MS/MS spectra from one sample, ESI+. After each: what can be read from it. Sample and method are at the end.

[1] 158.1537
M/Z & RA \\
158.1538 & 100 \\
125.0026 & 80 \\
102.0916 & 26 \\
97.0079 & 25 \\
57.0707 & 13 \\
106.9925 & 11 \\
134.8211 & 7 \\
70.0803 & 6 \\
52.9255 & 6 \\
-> Likely formula C9H19NO ([M+H]+, ion C9H20NO+). RT 1694 s.

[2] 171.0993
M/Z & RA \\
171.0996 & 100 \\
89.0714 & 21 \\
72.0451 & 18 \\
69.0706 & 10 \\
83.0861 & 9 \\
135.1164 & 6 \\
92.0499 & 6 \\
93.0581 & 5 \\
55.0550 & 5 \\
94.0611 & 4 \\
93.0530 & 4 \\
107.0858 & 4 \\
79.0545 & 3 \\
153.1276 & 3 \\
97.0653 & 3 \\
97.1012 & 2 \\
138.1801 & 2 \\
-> The ion is C12H12N+. What was isolated is the M+1 isotope of that ion. RT 1708 s.

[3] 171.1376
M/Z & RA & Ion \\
73.0292 & 100 & C3H5O2+ (loss of C7H14) \\
89.0715 & 60 &  \\
72.0451 & 42 &  \\
69.0705 & 31 & C5H9+ (loss of C5H10O2) \\
83.0861 & 20 & C6H11+ (loss of C4H8O2) \\
93.0579 & 18 &  \\
93.0531 & 17 &  \\
92.0498 & 15 &  \\
55.0187 & 15 & C3H3O+ (loss of C7H16O) \\
153.1269 & 15 & C10H17O+ (loss of H2O) \\
94.0611 & 12 &  \\
55.0551 & 11 & C4H7+ (loss of C6H12O2) \\
135.1167 & 10 & C10H15+ (loss of 2 H2O) \\
92.0139 & 8 &  \\
128.9052 & 8 &  \\
81.0707 & 8 & C6H9+ (loss of C4H10O2) \\
97.0650 & 8 & C6H9O+ (loss of C4H10O) \\
135.9411 & 7 &  \\
-> Probably FA 10:1, C10H18O2, as [M+H]+. RT 1714 s.

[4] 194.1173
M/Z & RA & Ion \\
194.1173 & 100 & C11H16NO2+ precursor \\
135.0438 & 41 & C8H7O2+ (loss of C3H9N) \\
188.9244 & 20 &  \\
58.0660 & 13 & C3H8N+ (loss of C8H8O2) \\
149.0594 & 10 & C9H9O2+ (loss of C2H7N) \\
170.2115 & 7 &  \\
170.9726 & 5 &  \\
96.0896 & 5 &  \\
113.9636 & 5 &  \\
152.9663 & 5 &  \\
-> Tentatively (4-carboxyphenyl)methyl-trimethylazanium, C[N+](C)(C)Cc1ccc(C(=O)O)cc1 (C11H16NO2, [M]+). RT 1703 s.
Possible structures for C11H16NO2 [M]+ (probability): (4-carboxyphenyl)methyl-trimethylazanium, C[N+](C)(C)Cc1ccc(C(=O)O)cc1 (0.63); (3-carboxyphenyl)methyl-trimethylazanium, C[N+](C)(C)Cc1cccc(C(=O)O)c1 (0.03); none of these (0.34)

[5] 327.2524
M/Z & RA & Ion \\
57.0707 & 100 & C4H9+ \\
127.1118 & 32 & C8H15O+ \\
327.2528 & 32 & C19H35O4+ precursor \\
109.1014 & 13 & C8H13+ \\
67.0551 & 10 & C5H7+ \\
170.2089 & 7 &  \\
170.1540 & 7 &  \\
254.9165 & 7 &  \\
304.7889 & 6 &  \\
89.0602 & 6 &  \\
98.9848 & 5 &  \\
-> Ion formula probably C19H35O4+. RT 1718 s.

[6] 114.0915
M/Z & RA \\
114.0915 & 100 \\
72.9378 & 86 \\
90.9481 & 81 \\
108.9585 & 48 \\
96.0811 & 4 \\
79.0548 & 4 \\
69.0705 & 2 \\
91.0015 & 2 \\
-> Ion formula probably C6H12NO+. Much of the strong signal is not assigned to this ion. RT 1718 s.

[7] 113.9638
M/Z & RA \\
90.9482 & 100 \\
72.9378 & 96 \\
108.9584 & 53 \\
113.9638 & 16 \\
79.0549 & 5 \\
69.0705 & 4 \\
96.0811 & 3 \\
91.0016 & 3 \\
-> Reads as iron adduct ion (FeC2H4NO+). RT 1707 s.

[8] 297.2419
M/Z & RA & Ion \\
279.2311 & 100 &  \\
81.0705 & 56 & C6H9+ \\
113.0962 & 53 & C7H13O+ (loss of C11H20O2) \\
95.0860 & 48 & C7H11+ \\
67.0550 & 48 & C5H7+ \\
85.1017 & 40 & C6H13+ \\
109.1013 & 33 & C8H13+ (loss of C10H20O3) \\
97.1016 & 33 & C7H13+ \\
133.1011 & 31 & C10H13+ (loss of C8H20O3) \\
261.2213 & 31 & C18H29O+ (loss of 2 H2O) \\
297.2430 & 31 & C18H33O3+ precursor \\
69.0706 & 31 & C5H9+ \\
107.0858 & 29 & C8H11+ (loss of C10H22O3) \\
135.1167 & 23 & C10H15+ (loss of C8H18O3) \\
149.1321 & 23 & C11H17+ (loss of C7H16O3) \\
83.0861 & 23 & C6H11+ \\
79.0548 & 21 & C6H7+ \\
55.0551 & 21 & C4H7+ \\
93.0703 & 20 & C7H9+ \\
125.0959 & 19 & C8H13O+ (loss of C10H20O2) \\
121.1013 & 17 & C9H13+ (loss of C9H20O3) \\
57.0707 & 17 & C4H9+ \\
243.2097 & 10 &  \\
123.1169 & 10 & C9H15+ (loss of C9H18O3) \\
105.0699 & 8 & C8H9+ (loss of C10H24O3) \\
137.1321 & 8 & C10H17+ (loss of C8H16O3) \\
189.1115 & 8 &  \\
167.1424 & 8 &  \\
97.0652 & 8 & C6H9O+ \\
159.1169 & 7 & C12H15+ (loss of C6H18O3) \\
147.1166 & 7 & C11H15+ (loss of C7H18O3) \\
153.1276 & 6 & C10H17O+ (loss of C8H16O2) \\
151.1117 & 6 & C10H15O+ (loss of C8H18O2) \\
91.0545 & 6 & C7H7+ \\
173.1324 & 5 &  \\
119.0855 & 5 & C9H11+ (loss of C9H22O3) \\
-> The ion is C18H33O3+. RT 1701 s.

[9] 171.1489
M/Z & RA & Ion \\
73.0291 & 100 &  \\
171.1489 & 87 & C9H19N2O+ precursor \\
89.0714 & 63 & C3H9N2O+ (loss of C6H10) \\
72.0451 & 38 & C3H6NO+ (loss of C6H13N) \\
69.0705 & 28 & C5H9+ (loss of C4H10N2O) \\
83.0861 & 24 & C6H11+ (loss of C3H8N2O) \\
93.0530 & 13 &  \\
135.1165 & 12 &  \\
55.0188 & 11 & C3H3O+ (loss of C6H16N2) \\
153.1274 & 11 &  \\
92.0499 & 10 & C6H6N+ (loss of C3H13NO) \\
93.0582 & 10 & C6H7N+• \\
67.0551 & 9 & C5H7+ (loss of C4H12N2O) \\
97.0654 & 9 & C6H9O+ (loss of C3H10N2) \\
94.0604 & 8 &  \\
55.0683 & 6 &  \\
101.0150 & 5 &  \\
79.0546 & 5 & C6H7+ (loss of C3H12N2O) \\
-> Likely formula C9H18N2O ([M+H]+, ion C9H19N2O+). RT 1715 s.

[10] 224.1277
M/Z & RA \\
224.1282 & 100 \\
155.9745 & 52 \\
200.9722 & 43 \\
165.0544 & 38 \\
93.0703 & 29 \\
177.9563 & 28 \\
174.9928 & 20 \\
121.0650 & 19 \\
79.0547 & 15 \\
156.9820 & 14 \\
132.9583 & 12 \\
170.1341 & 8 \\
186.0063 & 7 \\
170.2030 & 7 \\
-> Ion formula probably C12H18NO3+. RT 1696 s.

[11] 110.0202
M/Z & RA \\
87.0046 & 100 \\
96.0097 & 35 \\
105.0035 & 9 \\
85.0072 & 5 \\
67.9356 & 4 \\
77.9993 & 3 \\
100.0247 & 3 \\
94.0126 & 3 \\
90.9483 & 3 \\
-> Reads as magnesium adduct ion (MgC2H4N3O+). RT 1700 s.

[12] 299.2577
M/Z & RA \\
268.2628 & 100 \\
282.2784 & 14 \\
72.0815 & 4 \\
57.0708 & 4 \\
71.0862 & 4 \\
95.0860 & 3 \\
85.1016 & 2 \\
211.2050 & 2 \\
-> Ion formula probably C18H35O3+. The call may need more than this one scan. Much of the strong signal is not assigned to this ion. RT 1701 s.

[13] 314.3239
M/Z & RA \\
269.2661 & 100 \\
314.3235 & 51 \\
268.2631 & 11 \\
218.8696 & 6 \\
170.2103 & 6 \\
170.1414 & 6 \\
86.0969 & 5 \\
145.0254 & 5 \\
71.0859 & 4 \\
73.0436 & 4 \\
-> The ion is C19H41N2O+. What was isolated is the M+1 isotope of that ion. RT 1703 s.

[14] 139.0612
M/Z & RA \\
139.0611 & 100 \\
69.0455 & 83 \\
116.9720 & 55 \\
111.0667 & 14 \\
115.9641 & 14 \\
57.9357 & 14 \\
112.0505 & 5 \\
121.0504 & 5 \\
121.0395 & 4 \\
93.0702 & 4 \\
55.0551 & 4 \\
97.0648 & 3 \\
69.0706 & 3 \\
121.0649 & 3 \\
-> Precursor loses CO to 111.0667. Fragments with one fitting formula: 112.0505 C4H6N3O+, 111.0667 C4H7N4+, 93.0702 C7H9+. No formula scored well. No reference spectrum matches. RT 1710 s.

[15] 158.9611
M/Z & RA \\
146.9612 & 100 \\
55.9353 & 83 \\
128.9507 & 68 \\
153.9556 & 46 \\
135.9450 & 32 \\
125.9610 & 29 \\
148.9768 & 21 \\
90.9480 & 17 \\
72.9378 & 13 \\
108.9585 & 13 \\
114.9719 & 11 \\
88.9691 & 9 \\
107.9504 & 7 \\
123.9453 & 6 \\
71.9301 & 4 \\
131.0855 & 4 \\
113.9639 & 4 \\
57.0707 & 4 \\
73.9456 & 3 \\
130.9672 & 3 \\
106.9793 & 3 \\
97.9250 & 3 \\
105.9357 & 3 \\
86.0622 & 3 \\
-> Likely inorganic or metal-containing ion. RT 1714 s.

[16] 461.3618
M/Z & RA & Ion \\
149.0231 & 100 & C8H5O3+ \\
85.1018 & 99 & C6H13+ \\
57.0708 & 98 & C4H9+ \\
71.0863 & 96 & C5H11+ \\
230.2212 & 6 &  \\
357.3236 & 5 &  \\
139.9243 & 5 &  \\
170.2106 & 5 &  \\
78.1095 & 5 &  \\
99.1174 & 5 & C7H15+ \\
418.9297 & 5 &  \\
-> Tentatively CC(C)CCCCCCCCOC(=O)c1ccccc1C(=O)OCCCCCCCC(C)C or a related isomer (C29H48O4, [M+H]+). Likely class: Benzene and substituted derivatives. RT 1717 s.
Possible structures for C29H48O4 [M+H]+ (probability): CC(C)CCCCCCCCOC(=O)c1ccccc1C(=O)OCCCCCCCC(C)C (0.16); 1-O-decyl 2-O-undecyl benzene-1,2-dicarboxylate, CCCCCCCCCCCOC(=O)c1ccccc1C(=O)OCCCCCCCCCC (0.08); CC(C)CCCCCCCCCCOC(=O)c1ccccc1C(=O)OCCCCCC(C)C (0.05); 1-O-decyl 2-O-(9-methyldecyl) benzene-1,2-dicarboxylate, CCCCCCCCCCOC(=O)c1ccccc1C(=O)OCCCCCCCCC(C)C (0.04); 2-O-(8-methylnonyl) 1-O-undecyl benzene-1,2-dicarboxylate, CCCCCCCCCCCOC(=O)c1ccccc1C(=O)OCCCCCCCC(C)C (0.03); none of these (0.64)

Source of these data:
Mass spectrometer: Q Exactive
Material: sewage sludge
Method: iterative inclusion list acquisition
Data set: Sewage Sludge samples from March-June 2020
